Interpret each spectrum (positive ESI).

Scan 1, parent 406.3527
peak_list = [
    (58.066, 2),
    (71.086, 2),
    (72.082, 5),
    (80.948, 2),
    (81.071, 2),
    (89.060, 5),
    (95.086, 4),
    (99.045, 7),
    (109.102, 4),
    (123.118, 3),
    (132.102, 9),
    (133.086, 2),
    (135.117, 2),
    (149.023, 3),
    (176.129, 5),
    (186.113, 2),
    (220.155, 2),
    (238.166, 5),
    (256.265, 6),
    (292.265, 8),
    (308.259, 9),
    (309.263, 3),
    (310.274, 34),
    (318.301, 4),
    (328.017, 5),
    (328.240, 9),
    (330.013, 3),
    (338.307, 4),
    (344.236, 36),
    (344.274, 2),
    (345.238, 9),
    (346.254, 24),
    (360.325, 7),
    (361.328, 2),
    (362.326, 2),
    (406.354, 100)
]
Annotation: Ion formula C22H48NO5+; adduct and structure open. A better scan would help confirm this. Estimated probability 0.91. tR 222 s.
Fragment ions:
58.066 C3H8N+
71.086 C5H11+
72.082 C4H10N+
81.071 C6H9+
95.086 C7H11+
99.045 C5H7O2+
109.102 C8H13+
123.118 C9H15+
132.102 C6H14NO2+
135.117 C10H15+
176.129 C8H18NO3+
186.113 C9H16NO3+
220.155 C10H22NO4+
238.166 C10H24NO5+
256.265 C16H34NO+
292.265 C19H34NO+
308.259 C19H34NO2+ (C3H14O3 lost)
310.274 C19H36NO2+ (C3H12O3 lost)
318.301 C18H40NO3+ (C4H8O2 lost)
338.307 C21H40NO2+ (CH8O3 lost)
406.354 precursor

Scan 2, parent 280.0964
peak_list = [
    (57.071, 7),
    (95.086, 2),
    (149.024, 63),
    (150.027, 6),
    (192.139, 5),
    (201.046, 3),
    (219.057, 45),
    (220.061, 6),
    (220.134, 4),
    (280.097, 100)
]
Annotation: Tentative composition C18H16OP+. What was isolated is the M+1 isotope of that ion. tR 223 s.

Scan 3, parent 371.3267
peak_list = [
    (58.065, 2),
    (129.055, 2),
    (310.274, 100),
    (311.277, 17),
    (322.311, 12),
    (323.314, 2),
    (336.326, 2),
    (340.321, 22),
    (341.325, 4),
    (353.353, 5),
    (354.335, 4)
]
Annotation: Formula candidates: C21H43N2O3+, score 0.78. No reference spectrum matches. tR 225 s.

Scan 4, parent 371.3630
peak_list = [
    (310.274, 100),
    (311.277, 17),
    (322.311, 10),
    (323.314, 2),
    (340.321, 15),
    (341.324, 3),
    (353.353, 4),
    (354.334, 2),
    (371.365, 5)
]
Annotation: Mass differences fit CH5N to 340.321. Formula candidates: C22H47N2O2+, score 0.61. If right, neutral C22H46N2O2, [M+H]+. If C22H47N2O2+: peaks explained: 340.321 C21H42NO2+, 322.311 C21H40NO+. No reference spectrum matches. tR 225 s.

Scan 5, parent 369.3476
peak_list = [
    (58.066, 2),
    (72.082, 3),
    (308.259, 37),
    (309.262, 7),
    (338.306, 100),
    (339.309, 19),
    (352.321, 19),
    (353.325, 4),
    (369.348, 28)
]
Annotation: C22H45N2O2+; most likely C22H44N2O2 as [M+H]+. No structure assigned. Estimated probability 0.70. tR 230 s.
Fragment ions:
338.306 C21H40NO2+ (CH5N lost)
352.321 C22H42NO2+ (NH3 lost)
369.348 precursor

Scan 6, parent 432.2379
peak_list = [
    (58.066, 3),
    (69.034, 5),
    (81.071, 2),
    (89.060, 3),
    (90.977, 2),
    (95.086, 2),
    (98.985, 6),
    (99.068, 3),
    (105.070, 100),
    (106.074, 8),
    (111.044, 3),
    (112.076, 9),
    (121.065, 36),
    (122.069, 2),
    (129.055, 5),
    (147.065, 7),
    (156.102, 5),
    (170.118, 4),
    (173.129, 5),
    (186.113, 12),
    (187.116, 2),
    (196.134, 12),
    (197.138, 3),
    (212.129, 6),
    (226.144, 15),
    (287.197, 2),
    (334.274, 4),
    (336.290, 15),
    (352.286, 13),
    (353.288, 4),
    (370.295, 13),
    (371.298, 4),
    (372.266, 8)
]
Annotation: Tentative composition C24H34NO6+. Estimated probability 0.79. tR 231 s.
Fragment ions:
69.034 C4H5O+
105.070 C8H9+
112.076 C6H10NO+
121.065 C8H9O+
129.055 C6H9O3+
147.065 C6H11O4+
156.102 C8H14NO2+
170.118 C9H16NO2+
186.113 C9H16NO3+
196.134 C11H18NO2+
212.129 C11H18NO3+
226.144 C12H20NO3+

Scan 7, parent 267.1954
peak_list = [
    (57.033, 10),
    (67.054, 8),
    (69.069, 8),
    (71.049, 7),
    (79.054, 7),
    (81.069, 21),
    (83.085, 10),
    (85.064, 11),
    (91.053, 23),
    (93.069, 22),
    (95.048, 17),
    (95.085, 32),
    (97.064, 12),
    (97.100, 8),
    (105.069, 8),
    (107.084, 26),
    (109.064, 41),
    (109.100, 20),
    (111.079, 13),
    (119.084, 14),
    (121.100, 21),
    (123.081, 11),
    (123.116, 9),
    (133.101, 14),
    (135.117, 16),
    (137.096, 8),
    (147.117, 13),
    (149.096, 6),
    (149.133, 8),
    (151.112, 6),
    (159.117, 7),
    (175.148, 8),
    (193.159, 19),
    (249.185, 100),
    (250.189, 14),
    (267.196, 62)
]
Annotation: Ion formula C16H27O3+; adduct and structure open. A better scan would help confirm this. tR 231 s.

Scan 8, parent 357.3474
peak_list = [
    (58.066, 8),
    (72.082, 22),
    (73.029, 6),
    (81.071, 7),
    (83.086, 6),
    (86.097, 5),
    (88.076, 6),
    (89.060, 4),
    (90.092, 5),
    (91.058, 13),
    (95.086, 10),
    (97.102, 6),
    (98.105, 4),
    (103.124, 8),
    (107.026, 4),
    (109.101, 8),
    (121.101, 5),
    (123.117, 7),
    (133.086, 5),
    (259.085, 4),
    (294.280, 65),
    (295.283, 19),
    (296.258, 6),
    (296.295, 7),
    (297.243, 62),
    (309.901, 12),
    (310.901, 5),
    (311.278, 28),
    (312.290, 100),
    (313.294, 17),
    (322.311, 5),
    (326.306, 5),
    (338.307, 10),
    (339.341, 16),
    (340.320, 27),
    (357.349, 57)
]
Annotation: Tentative composition C21H45N2O2+. tR 232 s.

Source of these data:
Organism or sample type: Mus musculus
Instrument: Q Exactive Plus
Material: cells
Treatment: imidacloprid
Strain: Neuro-2a
Dataset: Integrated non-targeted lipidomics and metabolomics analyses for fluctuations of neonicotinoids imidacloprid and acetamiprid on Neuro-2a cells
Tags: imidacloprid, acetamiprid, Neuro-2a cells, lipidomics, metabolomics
